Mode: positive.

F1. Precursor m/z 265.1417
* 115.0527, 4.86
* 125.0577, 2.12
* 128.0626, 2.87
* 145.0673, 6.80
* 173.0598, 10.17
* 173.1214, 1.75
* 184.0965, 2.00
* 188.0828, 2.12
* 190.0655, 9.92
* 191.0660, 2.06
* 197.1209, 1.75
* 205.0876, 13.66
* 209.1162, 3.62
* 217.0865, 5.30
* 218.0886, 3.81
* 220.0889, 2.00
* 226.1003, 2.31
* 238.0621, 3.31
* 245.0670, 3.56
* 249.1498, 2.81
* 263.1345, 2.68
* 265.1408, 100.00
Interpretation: Best ion formula, uncertain: C13H22NaO4+. A better scan would help confirm this. Retention 175 s.

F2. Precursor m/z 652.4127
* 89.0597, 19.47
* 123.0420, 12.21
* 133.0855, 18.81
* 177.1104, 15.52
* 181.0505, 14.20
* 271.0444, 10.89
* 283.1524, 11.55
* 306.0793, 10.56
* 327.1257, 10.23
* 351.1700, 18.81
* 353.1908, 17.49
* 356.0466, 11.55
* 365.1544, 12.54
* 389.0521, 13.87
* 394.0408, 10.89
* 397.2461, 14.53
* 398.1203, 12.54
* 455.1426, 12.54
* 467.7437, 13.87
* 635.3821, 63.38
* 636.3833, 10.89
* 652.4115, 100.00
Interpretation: Composition C28H62NO15+; not identified further. A better scan would help confirm this. Retention 172 s.

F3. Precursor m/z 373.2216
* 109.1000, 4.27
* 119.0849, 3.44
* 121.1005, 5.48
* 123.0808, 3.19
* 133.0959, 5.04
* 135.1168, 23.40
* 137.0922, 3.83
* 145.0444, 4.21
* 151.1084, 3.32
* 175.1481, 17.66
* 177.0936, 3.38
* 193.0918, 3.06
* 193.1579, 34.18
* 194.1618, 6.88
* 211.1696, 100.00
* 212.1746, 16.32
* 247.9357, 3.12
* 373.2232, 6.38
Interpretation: [M+H]+ of C19H32O7; a weak lead is CC1=C(CCC(C)OC2OC(CO)C(O)C(O)C2O)C(C)(C)CC(=O)C1 or something close to it. Class: Fatty Acyls. Confidence 0.54. Retention 177 s.
Possible structures for C19H32O7 [M+H]+ (probability): CC1=C(CCC(C)OC2OC(CO)C(O)C(O)C2O)C(C)(C)CC(=O)C1: 0.54; other: 0.46
Peaks: 109.1000 C8H13+; 121.1005 C9H13+; 135.1168 C10H15+; 175.1481 C13H19+; 193.1579 C13H21O+; 211.1696 C13H23O2+; 373.2232 precursor

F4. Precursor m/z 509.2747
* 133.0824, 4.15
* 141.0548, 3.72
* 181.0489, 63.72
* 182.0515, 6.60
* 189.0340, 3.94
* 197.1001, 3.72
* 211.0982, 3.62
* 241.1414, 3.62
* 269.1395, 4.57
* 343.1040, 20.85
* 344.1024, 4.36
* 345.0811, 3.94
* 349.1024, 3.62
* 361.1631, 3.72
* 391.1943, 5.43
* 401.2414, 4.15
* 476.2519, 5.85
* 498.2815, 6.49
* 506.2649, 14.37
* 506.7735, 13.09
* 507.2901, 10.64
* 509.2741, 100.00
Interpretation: Best ion formula, uncertain: C27H41O9+. Retention 188 s.

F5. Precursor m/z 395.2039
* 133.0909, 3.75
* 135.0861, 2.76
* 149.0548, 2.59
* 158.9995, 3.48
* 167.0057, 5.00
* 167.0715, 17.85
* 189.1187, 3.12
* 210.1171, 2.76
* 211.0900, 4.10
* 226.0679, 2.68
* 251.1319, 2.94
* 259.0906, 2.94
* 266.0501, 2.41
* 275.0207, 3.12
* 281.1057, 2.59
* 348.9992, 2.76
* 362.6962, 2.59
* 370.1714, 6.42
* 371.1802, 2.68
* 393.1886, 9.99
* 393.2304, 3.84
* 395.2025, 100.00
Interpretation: Unknown. Retention 177 s.

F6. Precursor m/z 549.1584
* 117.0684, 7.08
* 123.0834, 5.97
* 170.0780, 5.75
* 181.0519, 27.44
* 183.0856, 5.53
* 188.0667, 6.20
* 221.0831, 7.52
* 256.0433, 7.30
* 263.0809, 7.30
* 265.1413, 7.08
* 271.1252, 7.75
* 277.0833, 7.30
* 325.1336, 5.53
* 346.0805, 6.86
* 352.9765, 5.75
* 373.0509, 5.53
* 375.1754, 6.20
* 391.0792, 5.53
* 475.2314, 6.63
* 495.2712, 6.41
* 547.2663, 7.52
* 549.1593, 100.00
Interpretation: Best ion formula, uncertain: C24H30NaO13+. Another ion of the same compound would help confirm this. Retention 188 s.

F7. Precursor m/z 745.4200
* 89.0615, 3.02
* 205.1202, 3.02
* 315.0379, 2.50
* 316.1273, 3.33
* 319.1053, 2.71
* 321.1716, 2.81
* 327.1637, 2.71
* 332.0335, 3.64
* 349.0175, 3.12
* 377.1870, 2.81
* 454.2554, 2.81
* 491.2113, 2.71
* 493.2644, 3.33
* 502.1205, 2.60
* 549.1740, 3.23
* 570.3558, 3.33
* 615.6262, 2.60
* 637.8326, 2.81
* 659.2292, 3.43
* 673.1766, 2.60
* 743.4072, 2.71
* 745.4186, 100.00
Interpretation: Best ion formula, uncertain: C32H66NaO17+. A better scan would help confirm this. Retention 180 s.

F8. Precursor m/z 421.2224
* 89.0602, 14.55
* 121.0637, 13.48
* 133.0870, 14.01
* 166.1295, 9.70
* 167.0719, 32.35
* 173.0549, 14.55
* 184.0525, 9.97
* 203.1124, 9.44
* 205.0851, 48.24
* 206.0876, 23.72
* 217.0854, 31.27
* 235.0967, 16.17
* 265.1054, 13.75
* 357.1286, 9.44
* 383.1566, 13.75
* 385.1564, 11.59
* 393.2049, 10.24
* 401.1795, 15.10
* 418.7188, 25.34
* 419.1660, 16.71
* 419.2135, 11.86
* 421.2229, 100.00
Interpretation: Small ions: 173.0549 C6H9N2O4+, 89.0602 C4H9O2+. Possible markers: 89.0602 (polyethylene glycol unit). Retention 178 s.

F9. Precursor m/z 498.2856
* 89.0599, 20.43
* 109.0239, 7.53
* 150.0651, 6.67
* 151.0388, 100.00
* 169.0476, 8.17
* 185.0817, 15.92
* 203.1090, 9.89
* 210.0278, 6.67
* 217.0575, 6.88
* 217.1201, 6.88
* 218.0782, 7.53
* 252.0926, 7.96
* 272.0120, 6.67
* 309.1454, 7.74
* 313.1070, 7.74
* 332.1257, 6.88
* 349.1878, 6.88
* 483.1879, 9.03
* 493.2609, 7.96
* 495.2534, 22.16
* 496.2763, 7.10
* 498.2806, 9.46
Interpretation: Best ion formula, uncertain: C29H40NO6+. Confidence 0.57. Retention 189 s.
Peaks: 151.0388 C8H7O3+; 313.1070 C18H17O5+; 498.2806 precursor

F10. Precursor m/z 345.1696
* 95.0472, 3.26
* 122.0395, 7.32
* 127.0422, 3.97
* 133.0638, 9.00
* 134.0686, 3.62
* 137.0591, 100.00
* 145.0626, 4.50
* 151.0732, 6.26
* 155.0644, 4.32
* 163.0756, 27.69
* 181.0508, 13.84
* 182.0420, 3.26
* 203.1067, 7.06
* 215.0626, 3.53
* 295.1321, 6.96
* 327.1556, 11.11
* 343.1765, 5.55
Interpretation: Composition C20H25O5+; not identified further. A better scan would help confirm this. Confidence 0.98. Retention 170 s.
Possible structures (probability): Secoisolariciresinol, COc1cc(CC(CO)C(CO)Cc2ccc(O)c(OC)c2)ccc1O as [M+H-H2O]+: 0.23; 3,4-Divanillyltetrahydrofuran, COc1cc(CC2COCC2Cc2ccc(O)c(OC)c2)ccc1O as [M+H]+: 0.03; other: 0.74
Peaks: 133.0638 C9H9O+; 137.0591 C8H9O2+; 163.0756 C10H11O2+; 203.1067 C13H15O2+; 295.1321 C19H19O3+ (loss of CH6O2)

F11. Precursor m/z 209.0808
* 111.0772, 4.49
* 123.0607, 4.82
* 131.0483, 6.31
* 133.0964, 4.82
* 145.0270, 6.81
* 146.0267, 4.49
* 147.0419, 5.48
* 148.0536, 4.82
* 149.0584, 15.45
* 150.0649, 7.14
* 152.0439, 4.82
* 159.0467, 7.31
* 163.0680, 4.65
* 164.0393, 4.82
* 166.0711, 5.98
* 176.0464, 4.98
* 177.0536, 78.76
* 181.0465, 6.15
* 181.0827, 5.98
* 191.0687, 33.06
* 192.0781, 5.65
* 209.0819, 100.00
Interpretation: Ion C11H13O4+, likely [M+H]+ of C11H12O4; structure open. A better scan would help confirm this. Confidence 0.91. Retention 173 s.
Possible structures for C11H12O4 [M+H]+ (probability): Sinapaldehyde, COc1cc(C=CC=O)cc(OC)c1O: 0.13; other: 0.87
Peaks: 131.0483 C9H7O+ (loss of C2H6O3); 149.0584 C9H9O2+ (loss of C2H4O2); 177.0536 C10H9O3+ (loss of CH4O); 209.0819 precursor

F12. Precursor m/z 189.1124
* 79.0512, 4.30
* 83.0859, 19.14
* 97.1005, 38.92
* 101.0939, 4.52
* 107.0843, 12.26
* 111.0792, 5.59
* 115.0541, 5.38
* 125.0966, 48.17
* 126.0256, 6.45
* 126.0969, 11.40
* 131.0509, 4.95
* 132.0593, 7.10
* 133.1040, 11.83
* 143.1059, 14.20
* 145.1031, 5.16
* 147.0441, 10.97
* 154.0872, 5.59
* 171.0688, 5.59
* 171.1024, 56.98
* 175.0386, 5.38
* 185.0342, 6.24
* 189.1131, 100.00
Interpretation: Composition C9H17O4+; not identified further. A better scan would help confirm this. Retention 175 s.

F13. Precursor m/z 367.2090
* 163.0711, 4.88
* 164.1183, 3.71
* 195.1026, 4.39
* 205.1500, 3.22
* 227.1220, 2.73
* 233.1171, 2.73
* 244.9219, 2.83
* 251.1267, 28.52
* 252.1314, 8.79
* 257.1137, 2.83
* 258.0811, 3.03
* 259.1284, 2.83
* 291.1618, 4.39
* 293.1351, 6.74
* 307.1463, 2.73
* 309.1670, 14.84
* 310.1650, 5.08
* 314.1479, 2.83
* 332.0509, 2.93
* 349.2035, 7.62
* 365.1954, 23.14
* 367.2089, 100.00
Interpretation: Composition C18H32NaO6+; not identified further. A better scan would help confirm this. Retention 191 s.

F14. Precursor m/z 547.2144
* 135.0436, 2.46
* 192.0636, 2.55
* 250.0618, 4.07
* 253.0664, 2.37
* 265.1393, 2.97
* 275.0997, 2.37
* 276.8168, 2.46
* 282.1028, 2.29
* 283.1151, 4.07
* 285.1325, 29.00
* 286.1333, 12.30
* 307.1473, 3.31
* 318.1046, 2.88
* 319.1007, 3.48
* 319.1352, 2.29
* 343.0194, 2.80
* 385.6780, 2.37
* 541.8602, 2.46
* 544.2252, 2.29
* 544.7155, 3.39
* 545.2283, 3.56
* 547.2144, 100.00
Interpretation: Best ion formula, uncertain: C26H36NaO11+. A better scan would help confirm this. Confidence 0.83. Retention 170 s.
Peaks: 135.0436 C8H7O2+; 250.0618 C16H10O3+•; 265.1393 C13H22NaO4+; 283.1151 C12H20NaO6+; 285.1325 C14H21O6+; 319.1352 C12H24NaO8+; 547.2144 precursor

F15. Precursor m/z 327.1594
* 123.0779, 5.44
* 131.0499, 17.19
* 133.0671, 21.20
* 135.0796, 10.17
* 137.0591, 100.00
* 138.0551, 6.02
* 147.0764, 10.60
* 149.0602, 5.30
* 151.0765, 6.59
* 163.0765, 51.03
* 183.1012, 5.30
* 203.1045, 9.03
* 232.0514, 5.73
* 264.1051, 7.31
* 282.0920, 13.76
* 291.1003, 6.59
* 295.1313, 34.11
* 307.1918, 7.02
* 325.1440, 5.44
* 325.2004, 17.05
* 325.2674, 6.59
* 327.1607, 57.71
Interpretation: Small ions: 147.0764 C5H11N2O3+, 138.0551 C7H8NO2+. Retention 170 s.

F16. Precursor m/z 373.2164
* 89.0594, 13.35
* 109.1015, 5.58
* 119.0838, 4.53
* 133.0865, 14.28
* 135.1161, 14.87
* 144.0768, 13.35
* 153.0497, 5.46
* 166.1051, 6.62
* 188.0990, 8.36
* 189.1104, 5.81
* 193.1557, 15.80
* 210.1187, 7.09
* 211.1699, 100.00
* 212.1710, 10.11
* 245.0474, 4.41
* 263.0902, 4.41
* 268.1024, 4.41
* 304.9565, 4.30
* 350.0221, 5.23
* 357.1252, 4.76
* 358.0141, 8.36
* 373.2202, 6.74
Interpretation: Small ions: 135.1161 C10H15+, 109.1015 C8H13+, 89.0594 C4H9O2+. Retention 180 s.

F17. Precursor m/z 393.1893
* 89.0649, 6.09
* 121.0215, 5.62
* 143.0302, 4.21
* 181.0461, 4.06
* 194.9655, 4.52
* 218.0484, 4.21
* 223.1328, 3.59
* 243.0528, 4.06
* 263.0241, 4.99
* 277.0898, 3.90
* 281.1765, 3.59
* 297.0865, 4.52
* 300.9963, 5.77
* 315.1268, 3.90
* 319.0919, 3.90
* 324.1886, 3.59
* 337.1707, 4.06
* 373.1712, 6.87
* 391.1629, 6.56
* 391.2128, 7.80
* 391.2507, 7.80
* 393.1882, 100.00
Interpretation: Composition C19H30NaO7+; not identified further. Another ion of the same compound would help confirm this. Retention 172 s.

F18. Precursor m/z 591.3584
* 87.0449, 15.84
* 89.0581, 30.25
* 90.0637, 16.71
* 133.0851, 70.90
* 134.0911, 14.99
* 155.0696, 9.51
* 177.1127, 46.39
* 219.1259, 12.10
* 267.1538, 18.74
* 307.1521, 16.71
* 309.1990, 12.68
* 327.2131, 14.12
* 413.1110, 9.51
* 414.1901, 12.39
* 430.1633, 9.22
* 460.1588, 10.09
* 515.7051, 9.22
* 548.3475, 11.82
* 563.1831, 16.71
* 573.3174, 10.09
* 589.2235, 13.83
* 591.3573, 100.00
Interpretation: Likely HO-PEG13-OH, OCCOCCOCCOCCOCCOCCOCCOCCOCCOCCOCCOCCOCCO (C26H54O14, [M+H]+). Retention 168 s.

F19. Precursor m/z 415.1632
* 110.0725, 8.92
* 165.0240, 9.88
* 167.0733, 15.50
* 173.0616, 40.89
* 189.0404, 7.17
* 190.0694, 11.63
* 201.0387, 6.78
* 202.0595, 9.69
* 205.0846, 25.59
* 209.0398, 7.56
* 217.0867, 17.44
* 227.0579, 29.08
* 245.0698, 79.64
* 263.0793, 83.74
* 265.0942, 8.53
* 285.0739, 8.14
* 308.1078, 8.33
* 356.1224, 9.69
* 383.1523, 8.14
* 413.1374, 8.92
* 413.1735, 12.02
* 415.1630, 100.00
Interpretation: Best ion formula, uncertain: C23H24N2NaO4+. Confidence 0.53. Retention 175 s.
Peaks: 167.0733 C12H9N+•; 202.0595 C10H11NaO3+•; 205.0846 C12H13O3+; 217.0867 C14H12NNa+•; 227.0579 C14H8N2Na+; 245.0698 C16H9N2O+; 263.0793 C14H12N2NaO2+; 265.0942 C14H14N2NaO2+; 308.1078 C22H14NO+; 415.1630 precursor

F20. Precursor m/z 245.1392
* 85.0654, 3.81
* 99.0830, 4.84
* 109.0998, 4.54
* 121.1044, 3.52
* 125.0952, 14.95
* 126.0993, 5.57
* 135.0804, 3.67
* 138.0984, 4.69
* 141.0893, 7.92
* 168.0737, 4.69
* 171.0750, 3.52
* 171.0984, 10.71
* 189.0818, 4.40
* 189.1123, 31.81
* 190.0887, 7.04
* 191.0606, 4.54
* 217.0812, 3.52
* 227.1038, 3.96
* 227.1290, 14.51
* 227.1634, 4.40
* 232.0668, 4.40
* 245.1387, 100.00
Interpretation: Composition C12H21O5+; not identified further. A better scan would help confirm this. Retention 171 s.

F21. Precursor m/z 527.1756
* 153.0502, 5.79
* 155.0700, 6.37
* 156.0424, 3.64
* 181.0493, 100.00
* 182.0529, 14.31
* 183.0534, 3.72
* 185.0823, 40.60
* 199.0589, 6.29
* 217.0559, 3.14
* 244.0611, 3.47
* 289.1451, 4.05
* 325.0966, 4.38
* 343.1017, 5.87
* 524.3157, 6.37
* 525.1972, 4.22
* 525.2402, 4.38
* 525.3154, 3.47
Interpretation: Ion C24H31O13+, likely [M+H]+ of C24H30O13; structure open. A better scan would help confirm this. Confidence 0.78. Retention 187 s.
Possible structures for C24H30O13 [M+H]+ (probability): COc1cc(C(=O)OCC2OC(Oc3cc(OC)c(OC)c(OC)c3)C(O)C(O)C2O)cc(OC)c1O: 0.19; COc1cc(OC)c(OC2OC(COC(=O)c3cc(OC)c(O)c(OC)c3)C(O)C(O)C2O)c(OC)c1 (in silico): 0.03; other: 0.78
Peaks: 155.0700 C8H11O3+; 181.0493 C9H9O4+; 199.0589 C9H11O5+; 343.1017 C15H19O9+

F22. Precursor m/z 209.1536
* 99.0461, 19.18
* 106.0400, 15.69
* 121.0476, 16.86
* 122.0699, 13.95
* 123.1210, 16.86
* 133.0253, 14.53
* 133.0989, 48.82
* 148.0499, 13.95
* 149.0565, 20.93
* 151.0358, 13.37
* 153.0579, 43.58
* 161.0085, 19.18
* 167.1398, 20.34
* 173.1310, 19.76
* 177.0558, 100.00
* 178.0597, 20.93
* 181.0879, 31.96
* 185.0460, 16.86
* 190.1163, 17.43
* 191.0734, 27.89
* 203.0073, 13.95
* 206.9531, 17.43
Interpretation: Best ion formula, uncertain: C13H21O2+. Retention 171 s.
